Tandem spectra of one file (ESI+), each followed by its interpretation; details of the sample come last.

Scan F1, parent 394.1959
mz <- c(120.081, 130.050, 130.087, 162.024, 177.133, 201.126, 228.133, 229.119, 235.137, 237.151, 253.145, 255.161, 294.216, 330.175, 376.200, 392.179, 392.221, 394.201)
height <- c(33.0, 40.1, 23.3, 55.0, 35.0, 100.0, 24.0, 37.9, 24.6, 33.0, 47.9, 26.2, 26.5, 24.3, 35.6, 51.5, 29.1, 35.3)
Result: Ion formula probably C19H28N3O6+. This scan alone may not settle the call. Confidence 0.58. Elutes at 3.2 min.
Fragment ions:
120.081 C8H10N+
130.050 C5H8NO3+
130.087 C6H12NO2+
201.126 C9H17N2O3+
228.133 C10H18N3O3+
229.119 C10H17N2O4+
237.151 C14H21O3+
253.145 C14H21O4+
255.161 C14H23O4+
294.216 C16H28N3O2+
394.201 precursor
Chance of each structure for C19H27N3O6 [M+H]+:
Leu-Asp-Phe, CC(C)CC(N)C(=O)NC(CC(=O)O)C(=O)NC(Cc1ccccc1)C(=O)O (0.04)
Phe-Asp-Ile, CCC(C)C(NC(=O)C(CC(=O)O)NC(=O)C(N)Cc1ccccc1)C(=O)O (0.04)
Asp-Leu-Phe, CC(C)CC(NC(=O)C(N)CC(=O)O)C(=O)NC(Cc1ccccc1)C(=O)O (0.03)
Asp-Phe-Ile, CCC(C)C(NC(=O)C(Cc1ccccc1)NC(=O)C(N)CC(=O)O)C(=O)O (0.03)
Asp-Phe-Leu, CC(C)CC(NC(=O)C(Cc1ccccc1)NC(=O)C(N)CC(=O)O)C(=O)O (0.03)
other (0.83)

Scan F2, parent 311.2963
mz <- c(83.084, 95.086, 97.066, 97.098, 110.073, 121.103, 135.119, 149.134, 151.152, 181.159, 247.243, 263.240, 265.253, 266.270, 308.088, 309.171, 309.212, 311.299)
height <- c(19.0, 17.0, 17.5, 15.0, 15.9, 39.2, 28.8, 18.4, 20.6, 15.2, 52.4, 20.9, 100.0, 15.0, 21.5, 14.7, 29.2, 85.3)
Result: Probably FA 18:1 ethyl ester, C20H38O2, as [M+H]+. Confidence 0.89. Elutes at 3.2 min.
Fragment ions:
83.084 C6H11+
95.086 C7H11+
97.066 C6H9O+
121.103 C9H13+
135.119 C10H15+
149.134 C11H17+
181.159 C12H21O+
247.243 C18H31+
263.240 C18H31O+
265.253 C18H33O+
311.299 precursor

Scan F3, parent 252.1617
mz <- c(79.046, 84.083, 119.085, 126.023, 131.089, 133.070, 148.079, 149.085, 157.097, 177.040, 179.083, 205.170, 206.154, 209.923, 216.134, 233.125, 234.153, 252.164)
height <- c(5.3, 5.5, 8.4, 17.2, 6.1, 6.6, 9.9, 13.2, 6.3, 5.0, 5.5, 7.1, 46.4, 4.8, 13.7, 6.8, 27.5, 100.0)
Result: Ion formula probably C14H22NO3+. Confidence 0.59. Elutes at 3.2 min.
Fragment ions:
84.083 C5H10N+
119.085 C9H11+
206.154 C13H20NO+
234.153 C14H20NO2+
252.164 precursor

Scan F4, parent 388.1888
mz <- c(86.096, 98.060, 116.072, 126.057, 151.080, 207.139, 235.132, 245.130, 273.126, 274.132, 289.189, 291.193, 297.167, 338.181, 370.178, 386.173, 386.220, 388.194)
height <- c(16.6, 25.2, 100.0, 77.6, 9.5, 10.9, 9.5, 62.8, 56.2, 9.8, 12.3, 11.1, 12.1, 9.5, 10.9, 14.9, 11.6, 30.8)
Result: Ion formula probably C20H26N3O5+. This scan alone may not settle the call. Confidence 0.73. Elutes at 3.2 min.
Fragment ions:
86.096 C5H12N+
98.060 C5H8NO+
116.072 C5H10NO2+
126.057 C6H8NO2+
207.139 C13H19O2+
245.130 C14H17N2O2+
273.126 C15H17N2O3+
370.178 C20H24N3O4+

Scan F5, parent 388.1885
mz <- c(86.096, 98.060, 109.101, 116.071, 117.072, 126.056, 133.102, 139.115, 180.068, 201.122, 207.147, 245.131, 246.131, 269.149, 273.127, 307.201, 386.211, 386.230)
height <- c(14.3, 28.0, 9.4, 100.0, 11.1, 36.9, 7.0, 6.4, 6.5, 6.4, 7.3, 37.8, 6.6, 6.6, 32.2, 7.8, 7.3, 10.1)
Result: Ion formula probably C20H26N3O5+. This scan alone may not settle the call. Confidence 0.72. Elutes at 3.2 min.
Fragment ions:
86.096 C5H12N+
98.060 C5H8NO+
109.101 C8H13+
116.071 C5H10NO2+
126.056 C6H8NO2+
133.102 C10H13+
180.068 C9H10NO3+
246.131 C18H16N+
269.149 C13H21N2O4+
273.127 C15H17N2O3+

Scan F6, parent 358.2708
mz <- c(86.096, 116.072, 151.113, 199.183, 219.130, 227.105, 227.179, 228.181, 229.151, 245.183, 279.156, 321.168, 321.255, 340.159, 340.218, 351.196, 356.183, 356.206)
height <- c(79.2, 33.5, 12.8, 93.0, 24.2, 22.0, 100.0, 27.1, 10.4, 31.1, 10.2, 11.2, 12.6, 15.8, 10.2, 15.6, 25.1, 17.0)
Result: Ion formula probably C18H36N3O4+. Confidence 0.80. Elutes at 3.3 min.
Fragment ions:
86.096 C5H12N+
116.072 C5H10NO2+
151.113 C10H15O+
199.183 C11H23N2O+
Chance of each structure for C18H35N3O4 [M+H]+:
Ile-Ile-Ile, CCC(C)C(N)C(=O)NC(C(=O)NC(C(=O)O)C(C)CC)C(C)CC (0.15)
Leu-leu-leu, CC(C)CC(N)C(=O)NC(CC(C)C)C(=O)NC(CC(C)C)C(=O)O (0.10)
Leu-Ile-Ile, CCC(C)C(NC(=O)C(NC(=O)C(N)CC(C)C)C(C)CC)C(=O)O (0.05)
Ile-Leu-Leu, CCC(C)C(N)C(=O)NC(CC(C)C)C(=O)NC(CC(C)C)C(=O)O (0.05)
Leu-Leu-Ile, CCC(C)C(NC(=O)C(CC(C)C)NC(=O)C(N)CC(C)C)C(=O)O (0.05)
other (0.60)

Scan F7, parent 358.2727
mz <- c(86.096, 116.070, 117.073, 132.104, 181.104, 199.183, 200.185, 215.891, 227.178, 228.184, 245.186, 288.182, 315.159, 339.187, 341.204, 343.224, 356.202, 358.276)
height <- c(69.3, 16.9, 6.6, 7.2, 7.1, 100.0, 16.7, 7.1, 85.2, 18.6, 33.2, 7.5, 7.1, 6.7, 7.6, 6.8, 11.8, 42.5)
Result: C18H36N3O4+; most likely C18H35N3O4 as [M+H]+. No structure assigned. This scan alone may not settle the call. Confidence 0.93. Elutes at 3.3 min.
Fragment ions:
86.096 C5H12N+
116.070 C5H10NO2+
132.104 C6H14NO2+
181.104 C14H13+
199.183 C11H23N2O+
227.178 C12H23N2O2+
245.186 C12H25N2O3+
358.276 precursor

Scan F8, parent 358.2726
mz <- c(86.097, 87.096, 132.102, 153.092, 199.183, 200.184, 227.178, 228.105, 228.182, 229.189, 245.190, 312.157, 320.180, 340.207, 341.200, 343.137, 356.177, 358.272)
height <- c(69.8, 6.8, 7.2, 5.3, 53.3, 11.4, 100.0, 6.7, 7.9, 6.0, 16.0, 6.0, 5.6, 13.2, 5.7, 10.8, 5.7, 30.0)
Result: C18H36N3O4+; most likely C18H35N3O4 as [M+H]+. No structure assigned. Confidence 0.94. Elutes at 3.3 min.
Fragment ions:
86.097 C5H12N+
132.102 C6H14NO2+
153.092 C9H13O2+
199.183 C11H23N2O+
227.178 C12H23N2O2+
358.272 precursor
Chance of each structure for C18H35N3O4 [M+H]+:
Leu-leu-leu, CC(C)CC(N)C(=O)NC(CC(C)C)C(=O)NC(CC(C)C)C(=O)O (0.14)
Ile-Ile-Ile, CCC(C)C(N)C(=O)NC(C(=O)NC(C(=O)O)C(C)CC)C(C)CC (0.04)
Ile-Leu-Leu, CCC(C)C(N)C(=O)NC(CC(C)C)C(=O)NC(CC(C)C)C(=O)O (0.03)
Leu-Ile-Leu, CCC(C)C(NC(=O)C(N)CC(C)C)C(=O)NC(CC(C)C)C(=O)O (0.03)
other (0.76)

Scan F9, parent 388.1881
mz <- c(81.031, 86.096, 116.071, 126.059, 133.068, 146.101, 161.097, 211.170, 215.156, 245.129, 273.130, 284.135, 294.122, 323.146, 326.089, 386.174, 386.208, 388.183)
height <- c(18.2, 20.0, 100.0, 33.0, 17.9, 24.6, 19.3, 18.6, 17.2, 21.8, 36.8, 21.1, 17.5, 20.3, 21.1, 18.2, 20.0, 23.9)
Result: C20H26N3O5+; most likely C20H25N3O5 as [M+H]+. No structure assigned. This scan alone may not settle the call. Confidence 0.74. Elutes at 3.3 min.
Fragment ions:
86.096 C5H12N+
116.071 C5H10NO2+
161.097 C11H13O+
215.156 C14H19N2+
245.129 C14H17N2O2+

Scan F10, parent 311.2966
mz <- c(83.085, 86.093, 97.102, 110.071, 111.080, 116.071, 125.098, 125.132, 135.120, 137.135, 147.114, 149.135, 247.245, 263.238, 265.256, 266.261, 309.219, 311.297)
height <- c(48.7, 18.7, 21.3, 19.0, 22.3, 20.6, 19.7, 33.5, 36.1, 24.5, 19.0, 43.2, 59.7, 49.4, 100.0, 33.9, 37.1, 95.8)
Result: C20H39O2+; most likely C20H38O2 as [M+H]+. No structure assigned. Confidence 0.75. Elutes at 3.3 min.
Fragment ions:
83.085 C6H11+
97.102 C7H13+
111.080 C7H11O+
125.098 C8H13O+
125.132 C9H17+
137.135 C10H17+
149.135 C11H17+
247.245 C18H31+
263.238 C18H31O+
265.256 C18H33O+
311.297 precursor

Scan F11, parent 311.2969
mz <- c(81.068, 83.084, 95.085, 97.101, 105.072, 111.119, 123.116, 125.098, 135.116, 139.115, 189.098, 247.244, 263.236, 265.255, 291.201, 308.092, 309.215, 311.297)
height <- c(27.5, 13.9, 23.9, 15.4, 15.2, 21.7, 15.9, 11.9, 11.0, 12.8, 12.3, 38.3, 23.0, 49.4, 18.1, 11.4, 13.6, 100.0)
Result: Tentatively the lipid FA 18:1 ethyl ester (C20H38O2, [M+H]+). Elutes at 3.3 min.

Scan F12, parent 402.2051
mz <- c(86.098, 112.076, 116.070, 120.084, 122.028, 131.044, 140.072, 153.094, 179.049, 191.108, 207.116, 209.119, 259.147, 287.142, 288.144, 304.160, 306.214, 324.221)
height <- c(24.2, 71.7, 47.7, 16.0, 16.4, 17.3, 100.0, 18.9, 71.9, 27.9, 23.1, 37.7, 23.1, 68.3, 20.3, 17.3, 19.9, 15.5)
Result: C21H28N3O5+; most likely C21H27N3O5 as [M+H]+. No structure assigned. This scan alone may not settle the call. Confidence 0.74. Elutes at 3.3 min.
Fragment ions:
86.098 C5H12N+
112.076 C6H10NO+
116.070 C5H10NO2+
140.072 C7H10NO2+
153.094 C9H13O2+
179.049 C13H7O+
191.108 C12H15O2+
207.116 C11H15N2O2+
209.119 C12H17O3+
287.142 C16H19N2O3+

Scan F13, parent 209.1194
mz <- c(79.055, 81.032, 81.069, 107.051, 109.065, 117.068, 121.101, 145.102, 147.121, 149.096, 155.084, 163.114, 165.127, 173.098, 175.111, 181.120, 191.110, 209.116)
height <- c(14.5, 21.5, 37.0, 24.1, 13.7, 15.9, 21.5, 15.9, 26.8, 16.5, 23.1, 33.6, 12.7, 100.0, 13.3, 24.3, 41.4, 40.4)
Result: Ion formula probably C12H17O3+. Confidence 0.73. Elutes at 3.4 min.
Fragment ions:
79.055 C6H7+
81.032 C5H5O+
81.069 C6H9+
107.051 C7H7O+
109.065 C7H9O+
121.101 C9H13+
145.102 C11H13+
149.096 C10H13O+
163.114 C11H15O+
165.127 C11H17O+
173.098 C12H13O+
191.110 C12H15O2+
209.116 precursor

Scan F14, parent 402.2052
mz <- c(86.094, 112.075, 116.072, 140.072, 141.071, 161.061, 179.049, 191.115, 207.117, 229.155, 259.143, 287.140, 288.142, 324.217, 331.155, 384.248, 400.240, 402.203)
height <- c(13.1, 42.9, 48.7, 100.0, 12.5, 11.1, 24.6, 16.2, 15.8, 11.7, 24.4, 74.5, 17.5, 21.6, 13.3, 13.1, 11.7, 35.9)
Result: C21H28N3O5+; most likely C21H27N3O5 as [M+H]+. No structure assigned. This scan alone may not settle the call. Confidence 0.75. Elutes at 3.4 min.
Fragment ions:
112.075 C6H10NO+
116.072 C5H10NO2+
140.072 C7H10NO2+
141.071 C11H9+
161.061 C10H9O2+
207.117 C16H15+
229.155 C11H21N2O3+
287.140 C16H19N2O3+
331.155 C19H23O5+
402.203 precursor

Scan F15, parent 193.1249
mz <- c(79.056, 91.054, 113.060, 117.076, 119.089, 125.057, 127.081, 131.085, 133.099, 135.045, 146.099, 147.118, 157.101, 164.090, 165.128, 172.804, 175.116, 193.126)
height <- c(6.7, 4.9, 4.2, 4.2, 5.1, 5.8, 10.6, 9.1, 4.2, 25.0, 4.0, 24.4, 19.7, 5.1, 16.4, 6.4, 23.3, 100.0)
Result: Ion formula probably C12H17O2+. Confidence 0.61. Elutes at 3.4 min.
Fragment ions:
79.056 C6H7+
91.054 C7H7+
113.060 C6H9O2+
131.085 C10H11+
135.045 C8H7O2+
147.118 C11H15+
157.101 C12H13+
165.128 C11H17O+
193.126 precursor

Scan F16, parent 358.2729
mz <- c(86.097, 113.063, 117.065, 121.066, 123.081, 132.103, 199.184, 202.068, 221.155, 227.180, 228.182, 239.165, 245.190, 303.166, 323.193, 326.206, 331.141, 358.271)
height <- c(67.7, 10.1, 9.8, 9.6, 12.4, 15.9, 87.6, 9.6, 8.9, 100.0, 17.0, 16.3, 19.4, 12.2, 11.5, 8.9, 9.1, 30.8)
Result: C18H36N3O4+; most likely C18H35N3O4 as [M+H]+. No structure assigned. This scan alone may not settle the call. Confidence 0.87. Elutes at 3.4 min.
Fragment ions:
86.097 C5H12N+
117.065 C4H9N2O2+
121.066 C8H9O+
123.081 C8H11O+
132.103 C6H14NO2+
227.180 C17H23+
239.165 C14H23O3+
358.271 precursor

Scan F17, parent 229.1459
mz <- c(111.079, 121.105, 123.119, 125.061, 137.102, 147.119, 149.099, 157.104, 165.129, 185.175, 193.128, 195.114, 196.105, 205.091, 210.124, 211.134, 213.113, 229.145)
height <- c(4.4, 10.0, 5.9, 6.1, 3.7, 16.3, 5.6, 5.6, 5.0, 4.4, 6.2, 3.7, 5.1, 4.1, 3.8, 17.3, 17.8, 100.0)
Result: Tentatively the lipid FA 12:2;O2 (C12H20O4, [M+H]+). This scan alone may not settle the call. Confidence 0.58. Elutes at 3.4 min.
Fragment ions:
123.119 C9H15+
125.061 C7H9O2+
147.119 C11H15+
149.099 C10H13O+
165.129 C11H17O+
211.134 C12H19O3+
213.113 C11H17O4+
229.145 precursor

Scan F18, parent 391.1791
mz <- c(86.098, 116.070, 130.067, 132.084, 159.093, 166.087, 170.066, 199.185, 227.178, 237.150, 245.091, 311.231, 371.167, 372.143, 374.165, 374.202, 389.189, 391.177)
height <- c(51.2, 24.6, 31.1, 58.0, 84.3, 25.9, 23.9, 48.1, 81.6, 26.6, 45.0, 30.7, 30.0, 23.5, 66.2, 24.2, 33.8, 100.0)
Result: Ion formula probably C22H23N4O3+. This scan alone may not settle the call. Elutes at 3.4 min.

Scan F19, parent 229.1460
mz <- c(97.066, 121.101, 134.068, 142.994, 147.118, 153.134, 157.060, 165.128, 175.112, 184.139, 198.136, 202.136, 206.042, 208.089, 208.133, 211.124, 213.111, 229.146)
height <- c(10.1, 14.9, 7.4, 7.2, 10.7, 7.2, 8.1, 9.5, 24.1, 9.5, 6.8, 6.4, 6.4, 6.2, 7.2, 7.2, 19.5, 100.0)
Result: Ion formula probably C12H21O4+. This scan alone may not settle the call. Elutes at 3.4 min.

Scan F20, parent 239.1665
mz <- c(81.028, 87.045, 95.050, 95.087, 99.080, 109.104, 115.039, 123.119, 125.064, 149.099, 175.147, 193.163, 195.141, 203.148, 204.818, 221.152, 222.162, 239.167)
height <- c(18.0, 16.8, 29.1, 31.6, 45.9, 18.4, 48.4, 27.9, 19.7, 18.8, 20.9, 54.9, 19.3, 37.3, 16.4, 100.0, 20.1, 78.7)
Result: Ion formula probably C14H23O3+. Confidence 0.83. Elutes at 3.4 min.
Fragment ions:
87.045 C4H7O2+
95.050 C6H7O+
95.087 C7H11+
99.080 C6H11O+
115.039 C5H7O3+
123.119 C9H15+
149.099 C10H13O+
195.141 C12H19O2+
221.152 C14H21O2+
239.167 precursor
Chance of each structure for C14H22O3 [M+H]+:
3,4-Dimethyl-5-pentyl-2-furanpropanoic acid, CCCCCc1oc(CCC(=O)O)c(C)c1C (0.22)
other (0.78)

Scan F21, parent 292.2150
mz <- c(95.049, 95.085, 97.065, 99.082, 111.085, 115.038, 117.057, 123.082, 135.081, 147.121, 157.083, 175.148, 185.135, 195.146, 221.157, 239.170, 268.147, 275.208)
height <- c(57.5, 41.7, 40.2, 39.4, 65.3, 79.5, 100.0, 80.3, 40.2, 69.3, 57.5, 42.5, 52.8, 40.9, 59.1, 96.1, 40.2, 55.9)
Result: Ion formula probably C14H30NO5+. This scan alone may not settle the call. Elutes at 3.4 min.

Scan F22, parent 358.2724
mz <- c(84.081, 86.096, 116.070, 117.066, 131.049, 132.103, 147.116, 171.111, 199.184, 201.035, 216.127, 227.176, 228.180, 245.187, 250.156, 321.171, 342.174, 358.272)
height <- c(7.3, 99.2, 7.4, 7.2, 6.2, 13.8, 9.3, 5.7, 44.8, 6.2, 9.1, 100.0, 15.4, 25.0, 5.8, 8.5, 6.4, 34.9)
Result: C18H36N3O4+; most likely C18H35N3O4 as [M+H]+. No structure assigned. Confidence 0.94. Elutes at 3.4 min.
Fragment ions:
84.081 C5H10N+
86.096 C5H12N+
116.070 C5H10NO2+
117.066 C4H9N2O2+
131.049 C9H7O+
132.103 C6H14NO2+
147.116 C11H15+
199.184 C11H23N2O+
216.127 C10H18NO4+
227.176 C12H23N2O2+
245.187 C12H25N2O3+
358.272 precursor
Chance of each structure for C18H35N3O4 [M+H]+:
Leu-leu-leu, CC(C)CC(N)C(=O)NC(CC(C)C)C(=O)NC(CC(C)C)C(=O)O (0.14)
Ile-Ile-Ile, CCC(C)C(N)C(=O)NC(C(=O)NC(C(=O)O)C(C)CC)C(C)CC (0.04)
Ile-Leu-Leu, CCC(C)C(N)C(=O)NC(CC(C)C)C(=O)NC(CC(C)C)C(=O)O (0.03)
Leu-Ile-Leu, CCC(C)C(NC(=O)C(N)CC(C)C)C(=O)NC(CC(C)C)C(=O)O (0.03)
other (0.76)

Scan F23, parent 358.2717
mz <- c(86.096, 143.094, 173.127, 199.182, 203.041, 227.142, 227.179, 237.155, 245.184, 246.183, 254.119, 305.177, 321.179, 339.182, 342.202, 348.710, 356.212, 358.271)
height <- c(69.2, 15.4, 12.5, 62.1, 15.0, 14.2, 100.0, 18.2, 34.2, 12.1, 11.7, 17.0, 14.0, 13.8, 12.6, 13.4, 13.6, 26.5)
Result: Ion formula probably C18H36N3O4+. This scan alone may not settle the call. Confidence 0.80. Elutes at 3.5 min.
Fragment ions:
86.096 C5H12N+
199.182 C11H23N2O+
227.142 C11H19N2O3+
246.183 C11H24N3O3+
358.271 precursor
Chance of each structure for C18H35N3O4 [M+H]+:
Leu-leu-leu, CC(C)CC(N)C(=O)NC(CC(C)C)C(=O)NC(CC(C)C)C(=O)O (0.10)
Ile-Ile-Ile, CCC(C)C(N)C(=O)NC(C(=O)NC(C(=O)O)C(C)CC)C(C)CC (0.06)
Leu-Ile-Leu, CCC(C)C(NC(=O)C(N)CC(C)C)C(=O)NC(CC(C)C)C(=O)O (0.06)
Leu-Ile-Ile, CCC(C)C(NC(=O)C(NC(=O)C(N)CC(C)C)C(C)CC)C(=O)O (0.05)
Ile-Leu-Leu, CCC(C)C(N)C(=O)NC(CC(C)C)C(=O)NC(CC(C)C)C(=O)O (0.05)
other (0.68)

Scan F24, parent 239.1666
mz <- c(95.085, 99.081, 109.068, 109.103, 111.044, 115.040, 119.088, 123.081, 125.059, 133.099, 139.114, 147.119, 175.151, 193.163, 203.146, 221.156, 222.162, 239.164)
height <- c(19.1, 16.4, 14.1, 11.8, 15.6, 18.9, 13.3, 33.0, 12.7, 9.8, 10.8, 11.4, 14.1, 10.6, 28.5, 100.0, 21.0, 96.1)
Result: Ion formula probably C14H23O3+. Confidence 0.61. Elutes at 3.5 min.
Fragment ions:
95.085 C7H11+
99.081 C6H11O+
109.103 C8H13+
111.044 C6H7O2+
115.040 C5H7O3+
119.088 C9H11+
123.081 C8H11O+
125.059 C7H9O2+
139.114 C9H15O+
147.119 C11H15+
175.151 C13H19+
203.146 C14H19O+
221.156 C14H21O2+
239.164 precursor

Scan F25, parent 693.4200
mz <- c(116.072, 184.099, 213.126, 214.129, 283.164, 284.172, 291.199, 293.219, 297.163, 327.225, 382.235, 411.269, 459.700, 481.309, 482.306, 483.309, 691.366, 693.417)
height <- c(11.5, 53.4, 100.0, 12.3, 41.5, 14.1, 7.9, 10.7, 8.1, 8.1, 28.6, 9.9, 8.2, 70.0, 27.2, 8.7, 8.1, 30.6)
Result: Ion formula probably C34H57N6O9+. This scan alone may not settle the call. Confidence 0.72. Elutes at 3.5 min.
Fragment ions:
116.072 C5H10NO2+
184.099 C9H14NO3+
213.126 C10H17N2O3+
291.199 C18H27O3+
293.219 C12H29N4O4+
327.225 C12H31N4O6+
693.417 precursor
Chance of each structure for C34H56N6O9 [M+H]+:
CC(O)CC(=O)N1CCCC1C(=O)NC(C(=O)NC(C(=O)NC(C(=O)N1CCCC1C(=O)N1CCCC1C(=O)O)C(C)C)C(C)C)C(C)C (in silico) (0.11)
other (0.89)

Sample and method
Species: Mus musculus
MS platform: maXis
Preparation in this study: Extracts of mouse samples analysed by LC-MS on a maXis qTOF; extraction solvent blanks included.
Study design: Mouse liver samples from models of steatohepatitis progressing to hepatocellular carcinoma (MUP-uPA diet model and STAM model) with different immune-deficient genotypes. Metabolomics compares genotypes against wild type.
Genotype: Cd8a knockout
Model: MUP-uPA
Study: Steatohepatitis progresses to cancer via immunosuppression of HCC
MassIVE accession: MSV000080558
